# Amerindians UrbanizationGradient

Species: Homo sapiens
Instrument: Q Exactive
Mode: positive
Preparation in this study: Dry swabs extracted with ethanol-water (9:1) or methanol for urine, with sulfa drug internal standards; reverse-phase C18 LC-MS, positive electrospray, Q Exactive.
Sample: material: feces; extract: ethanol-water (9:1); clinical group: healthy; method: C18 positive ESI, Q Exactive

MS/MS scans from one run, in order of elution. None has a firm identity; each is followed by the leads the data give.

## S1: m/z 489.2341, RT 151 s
60.0561; 65
70.0654; 622 C4H8N+
72.0811; 62 C4H10N+
84.0809; 90 C5H10N+
86.0965; 150 C5H12N+
88.0757; 136 C4H10NO+
107.0491; 84 C7H7O+
112.0869; 176 C5H10N3+
113.0709; 400 C5H9N2O+
116.0707; 51 C5H10NO2+
120.0808; 47 C8H10N+
129.1133; 186 C5H13N4+
130.0863; 51 C6H12NO2+
130.0974; 128 C5H12N3O+
137.0598; 52 C8H9O2+
147.1240; 256 C5H15N4O+
180.1018; 39 C10H14NO2+
191.0699; 35 C11H11O3+
219.0645; 59 C12H11O4+
223.0748; 40 C15H11O2+
255.1014; 257 C16H15O3+
297.1112; 343 C18H17O4+ loss of C6H16N4O3
315.1224; 113 C18H19O5+ loss of C6H14N4O2
325.1065; 35 C19H17O5+ loss of C5H16N4O2
412.1759; 53 C23H26NO6+ loss of CH7N3O
453.2126; 46 C24H29N4O5+ loss of 2 H2O
471.2228; 118 C24H31N4O6+ loss of H2O
489.2338; 999 C24H33N4O7+ (precursor)
Annotation: Likely formula C24H32N4O7 ([M+H]+, ion C24H33N4O7+).

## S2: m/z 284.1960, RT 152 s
55.0547; 79 C4H7+
68.0498; 20 C4H6N+
70.0654; 22 C4H8N+
82.0653; 465 C5H8N+
83.0856; 31 C6H11+
84.0808; 30 C5H10N+
92.0495; 61 C6H6N+ loss of C8H20N2O3
100.0757; 35 C5H10NO+ loss of C9H16N2O2
101.0597; 30 C5H9O2+ loss of C9H17N3O
108.0444; 146 C6H6NO+ loss of C8H20N2O2
111.0553; 44 C5H7N2O+ loss of C9H19NO2
114.1277; 191 C7H16N+ loss of C7H10N2O3
156.0114; 486
167.1179; 94 C9H15N2O+ loss of C5H11NO2
184.1445; 27 C9H18N3O+ loss of C5H8O2
185.1286; 110 C9H17N2O2+ loss of C5H9NO
253.0858; 27
266.1861; 215 C14H24N3O2+ loss of H2O
284.1965; 999 C14H26N3O3+ (precursor)
Annotation: Tentative composition C14H26N3O3+.

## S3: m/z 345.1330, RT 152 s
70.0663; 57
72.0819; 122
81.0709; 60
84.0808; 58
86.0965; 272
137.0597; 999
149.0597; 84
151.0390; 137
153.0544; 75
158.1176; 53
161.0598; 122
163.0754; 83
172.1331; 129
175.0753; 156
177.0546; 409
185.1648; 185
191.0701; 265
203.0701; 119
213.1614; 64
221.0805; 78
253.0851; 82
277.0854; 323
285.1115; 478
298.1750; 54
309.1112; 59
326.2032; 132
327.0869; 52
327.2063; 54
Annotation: Precursor loses C2H4O2 to 285.1115. Fragments with one fitting formula: 86.0965 C5H12N+, 84.0808 C5H10N+, 81.0709 C6H9+, 72.0819 C4H10N+, 70.0663 C4H8N+.

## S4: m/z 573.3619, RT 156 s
86.0965; 999 C5H12N+
130.0499; 123 C5H8NO3+
147.0764; 333 C5H11N2O3+
173.1285; 59 C8H17N2O2+
183.1128; 66 C9H15N2O2+
201.1233; 111 C9H17N2O3+
260.1603; 175 C11H22N3O4+
296.1962; 233 C15H26N3O3+
314.2069; 133 C15H28N3O4+
399.2966; 45 C20H39N4O4+ loss of C6H10N2O4
Annotation: Tentative composition C26H49N6O8+. This spectrum alone may not be enough to confirm it.
Possible structures for C26H48N6O8 [M+H]+ (probability): CCC(C)C(N)C(=O)NC(C(=O)NC(C)C(=O)NC(CCC(=O)O)C(=O)NC(CCCCN)C(=O)O)C(C)CC (0.21); not listed (0.79)

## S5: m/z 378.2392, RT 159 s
70.0654; 40 C4H8N+
72.0811; 588 C4H10N+
86.0965; 501 C5H12N+
120.0808; 999 C8H10N+
151.0391; 76 C8H7O3+
166.0865; 47 C9H12NO2+
180.1018; 46 C10H14NO2+ loss of C10H18N2O2
185.1648; 311 C10H21N2O+ loss of C10H11NO3
213.1598; 110 C11H21N2O2+ loss of C9H11NO2
219.1494; 388 C13H19N2O+ loss of C7H13NO3
233.1650; 118 C14H21N2O+ loss of C6H11NO3
247.1441; 125 C14H19N2O2+ loss of C6H13NO2
261.1595; 42 C15H21N2O2+ loss of C5H11NO2
279.1697; 128 C15H23N2O3+ loss of C5H9NO
Annotation: Tentatively Val-Ile-Phe, CCC(C)C(NC(=O)C(N)C(C)C)C(=O)NC(Cc1ccccc1)C(=O)O or a related isomer (C20H31N3O4, [M+H]+). Class: Polypeptides. A better scan would help confirm this.
Possible structures for C20H31N3O4 [M+H]+ (probability): Val-Leu-Phe, CC(C)CC(NC(=O)C(N)C(C)C)C(=O)NC(Cc1ccccc1)C(=O)O (0.15); Val-Ile-Phe, CCC(C)C(NC(=O)C(N)C(C)C)C(=O)NC(Cc1ccccc1)C(=O)O (0.06); not listed (0.79)

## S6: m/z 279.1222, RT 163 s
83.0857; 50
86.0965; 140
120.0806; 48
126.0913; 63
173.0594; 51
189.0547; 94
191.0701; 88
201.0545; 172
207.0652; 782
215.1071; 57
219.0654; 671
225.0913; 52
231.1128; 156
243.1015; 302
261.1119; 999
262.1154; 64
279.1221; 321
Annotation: Precursor loses H2O to 261.1119, 2 H2O to 243.1015. Fragments with one fitting formula: 86.0965 C5H12N+, 83.0857 C6H11+.

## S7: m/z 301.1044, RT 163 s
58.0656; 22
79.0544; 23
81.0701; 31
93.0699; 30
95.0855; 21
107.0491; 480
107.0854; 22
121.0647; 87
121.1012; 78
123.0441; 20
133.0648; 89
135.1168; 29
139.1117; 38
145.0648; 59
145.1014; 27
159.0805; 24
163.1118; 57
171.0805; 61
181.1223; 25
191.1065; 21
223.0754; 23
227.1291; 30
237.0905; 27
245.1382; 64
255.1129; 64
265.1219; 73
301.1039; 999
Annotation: Ranked ion formulas (unconfirmed): C17H17O5+ (score 0.11, explains 80%). Fragments with one fitting formula: 145.1014 C11H13+, 135.1168 C10H15+, 93.0699 C7H9+, 81.0701 C6H9+.

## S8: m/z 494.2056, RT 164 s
86.0965; 960 C5H12N+
113.0345; 121 C4H5N2O2+
120.0808; 999 C8H10N+
128.1070; 103 C7H14NO+
130.0651; 111 C9H8N+
141.1021; 198 C7H13N2O+
156.1021; 96 C8H14NO2+
175.0172; 353
179.0484; 200
180.1133; 206 C9H14N3O+
181.0969; 121 C9H13N2O2+
188.1432; 76 C13H18N+
189.0327; 296
200.0012; 262
209.0923; 97 C10H13N2O3+
217.0280; 142
226.1187; 509 C10H16N3O3+
234.0544; 157
270.1597; 103
302.1162; 88
319.0742; 364 C15H15N2O4S+ loss of C7H17N3O2
330.1117; 125
347.1385; 148
356.1606; 700
373.1870; 226 C19H25N4O4+ loss of C3H7NO2S
466.2115; 96 C21H32N5O5S+ loss of CO
477.1808; 117 C22H29N4O6S+ loss of NH3
494.2061; 154 C22H32N5O6S+ (precursor)
Annotation: Likely formula C22H31N5O6S ([M+H]+, ion C22H32N5O6S+).

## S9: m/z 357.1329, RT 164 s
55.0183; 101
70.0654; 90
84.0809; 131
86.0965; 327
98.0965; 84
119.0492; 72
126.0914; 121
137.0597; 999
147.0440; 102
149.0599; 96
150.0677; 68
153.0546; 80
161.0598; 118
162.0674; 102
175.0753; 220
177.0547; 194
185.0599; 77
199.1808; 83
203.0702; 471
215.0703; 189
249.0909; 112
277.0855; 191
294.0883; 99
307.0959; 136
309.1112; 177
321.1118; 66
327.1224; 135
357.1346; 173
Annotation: Precursor loses CH2O to 327.1224. Fragments with one fitting formula: 98.0965 C6H12N+, 86.0965 C5H12N+, 84.0809 C5H10N+, 70.0654 C4H8N+, 55.0183 C3H3O+.

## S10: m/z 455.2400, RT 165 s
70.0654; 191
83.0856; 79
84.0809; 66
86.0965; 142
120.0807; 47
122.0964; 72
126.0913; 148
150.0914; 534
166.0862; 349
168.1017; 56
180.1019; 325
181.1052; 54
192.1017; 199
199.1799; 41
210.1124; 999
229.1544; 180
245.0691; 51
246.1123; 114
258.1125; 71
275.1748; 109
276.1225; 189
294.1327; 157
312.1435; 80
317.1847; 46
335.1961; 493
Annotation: Precursor loses C6H12O6 to 275.1748. Fragments with one fitting formula: 122.0964 C8H12N+, 86.0965 C5H12N+, 84.0809 C5H10N+, 83.0856 C6H11+, 70.0654 C4H8N+.

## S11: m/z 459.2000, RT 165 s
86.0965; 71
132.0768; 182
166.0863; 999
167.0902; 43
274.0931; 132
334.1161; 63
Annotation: Fragments with one fitting formula: 86.0965 C5H12N+.

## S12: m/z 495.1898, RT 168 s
86.0965; 619 C5H12N+
120.0808; 999 C8H10N+
122.0269; 88 C3H8NO2S+
125.0345; 92 C5H5N2O2+
132.1019; 95 C6H14NO2+
141.1022; 103 C7H13N2O+
146.0271; 109 C5H8NO2S+
174.0222; 55 C6H8NO3S+
180.1012; 40 C10H14NO2+
181.0970; 168 C9H13N2O2+
189.0328; 75
200.0011; 100 C7H6NO4S+
218.0120; 99 C7H8NO5S+
235.0383; 90
257.0956; 56
291.0793; 95 C14H15N2O3S+
293.0948; 67 C14H17N2O3S+
302.1163; 126
348.1231; 42
356.1607; 388 C19H22N3O4+ loss of C3H9NO3S
374.1712; 74 C19H24N3O5+ loss of C3H7NO2S
477.1799; 48 C22H29N4O6S+ loss of H2O
Annotation: Tentative composition C22H31N4O7S+.

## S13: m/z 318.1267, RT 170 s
55.0548; 75 C4H7+
72.0811; 999 C4H10N+
107.0491; 85 C7H7O+
118.0650; 134 C8H8N+
133.0646; 86 C9H9O+ loss of C7H11N3OS
157.0765; 102 C10H9N2+ loss of C6H11NO2S
157.0971; 132 C7H13N2O2+ loss of C9H7NS
162.0372; 561 C9H8NS+ loss of C7H12N2O2
169.0760; 205 C11H9N2+ loss of C5H11NO2S
176.0529; 62 C10H10NS+ loss of C6H10N2O2
184.0426; 136 C8H10NO2S+ loss of C8H10N2
185.0709; 86 C11H9N2O+ loss of C5H11NOS
186.0372; 140 C11H8NS+ loss of C5H12N2O2
194.1175; 395 C11H16NO2+ loss of C5H4N2S
201.0480; 84 C11H9N2S+ loss of C5H11NO2
203.0636; 281 C11H11N2S+ loss of C5H9NO2
213.0658; 393 C12H9N2O2+ loss of C4H11NS
214.0727; 66
215.0627; 63 C12H11N2S+ loss of C4H9NO2
229.0430; 194 C12H9N2OS+ loss of C4H11NO
230.0269; 175 C12H8NO2S+ loss of C4H12N2
247.0534; 815 C12H11N2O2S+ loss of C4H9N
254.1901; 221
257.1104; 130 C15H17N2S+ loss of CH3NO2
274.1369; 91 C15H20N3S+ loss of CO2
300.1951; 651
301.0995; 103 C16H17N2O2S+ loss of NH3
318.1273; 365 C16H20N3O2S+ (precursor)
Annotation: Likely formula C16H19N3O2S ([M+H]+, ion C16H20N3O2S+).

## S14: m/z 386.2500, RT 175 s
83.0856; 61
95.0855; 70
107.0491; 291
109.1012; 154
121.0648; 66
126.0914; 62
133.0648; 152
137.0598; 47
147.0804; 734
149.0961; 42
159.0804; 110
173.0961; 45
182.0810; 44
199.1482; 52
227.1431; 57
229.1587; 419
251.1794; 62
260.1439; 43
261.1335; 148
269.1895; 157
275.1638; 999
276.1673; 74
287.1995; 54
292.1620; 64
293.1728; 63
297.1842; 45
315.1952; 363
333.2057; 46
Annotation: Fragments with one fitting formula: 109.1012 C8H13+, 95.0855 C7H11+, 83.0856 C6H11+.

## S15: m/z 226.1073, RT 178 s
55.0547; 81 C4H7+ loss of C7H9NO4
56.9653; 57
83.0492; 46 C5H7O+ loss of C6H9NO3
86.0965; 214 C5H12N+ loss of C6H4O4
101.0597; 90 C5H9O2+ loss of C6H7NO2
107.0491; 59 C7H7O+ loss of C4H9NO3
126.0549; 124 C6H8NO2+ loss of C5H8O2
138.0913; 44 C8H12NO+ loss of C3H4O3
154.1589; 42
166.0863; 999 C9H12NO2+ loss of C2H4O2
171.0385; 111
180.0437; 122
182.1539; 62
184.0968; 122 C9H14NO3+ loss of C2H2O
185.0359; 276
194.0412; 409
203.0465; 98
226.1076; 139 C11H16NO4+ (precursor)
Annotation: Likely formula C11H15NO4 ([M+H]+, ion C11H16NO4+).

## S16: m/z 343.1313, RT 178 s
81.0700; 53 C6H9+
86.0965; 112 C5H12N+
95.0856; 42 C7H11+
124.0757; 47 C7H10NO+
126.0549; 60 C6H8NO2+
156.0477; 57 C7H10NOS+ loss of C8H13NO4
184.0427; 999 C8H10NO2S+ loss of C7H13NO3
289.1790; 53
297.1263; 112 C14H21N2O3S+ loss of CH2O2
343.1314; 441 C15H23N2O5S+ (precursor)
Annotation: Tentative composition C15H23N2O5S+.

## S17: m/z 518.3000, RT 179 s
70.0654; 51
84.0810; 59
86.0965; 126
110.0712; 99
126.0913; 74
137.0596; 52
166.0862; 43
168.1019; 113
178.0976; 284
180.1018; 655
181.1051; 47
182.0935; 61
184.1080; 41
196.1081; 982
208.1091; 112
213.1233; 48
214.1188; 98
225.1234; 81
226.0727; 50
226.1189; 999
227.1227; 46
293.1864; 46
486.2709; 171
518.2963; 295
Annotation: Fragments with one fitting formula: 86.0965 C5H12N+, 84.0810 C5H10N+, 70.0654 C4H8N+.

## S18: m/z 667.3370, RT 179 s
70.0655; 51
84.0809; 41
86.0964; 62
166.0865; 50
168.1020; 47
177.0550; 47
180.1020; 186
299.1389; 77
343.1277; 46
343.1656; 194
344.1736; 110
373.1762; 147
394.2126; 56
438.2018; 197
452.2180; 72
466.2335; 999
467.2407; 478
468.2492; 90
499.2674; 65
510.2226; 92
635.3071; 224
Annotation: Fragments with one fitting formula: 86.0964 C5H12N+, 70.0655 C4H8N+.

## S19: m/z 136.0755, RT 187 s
67.0546; 52 C5H7+ loss of C3H3NO
69.0702; 35 C5H9+ loss of C3HNO
79.0545; 134 C6H7+ loss of C2H3NO
81.0701; 106 C6H9+ loss of C2HNO
91.0543; 260 C7H7+ loss of CH3NO
93.0699; 282 C7H9+ loss of HNCO
94.0413; 106 C6H6O+•
94.0732; 22
95.0491; 105 C6H7O+ loss of C2H3N
95.0856; 52
105.0701; 28
107.0493; 32 C7H7O+ loss of CH3N
107.0855; 291
108.0808; 53 C7H10N+ loss of CO
108.0889; 41
109.0647; 53 C7H9O+ loss of HCN
109.1015; 26
119.0858; 38
122.0362; 517
126.0548; 47
136.0757; 999 C8H10NO+ (precursor)
Annotation: Composition C8H10NO+; not identified further.
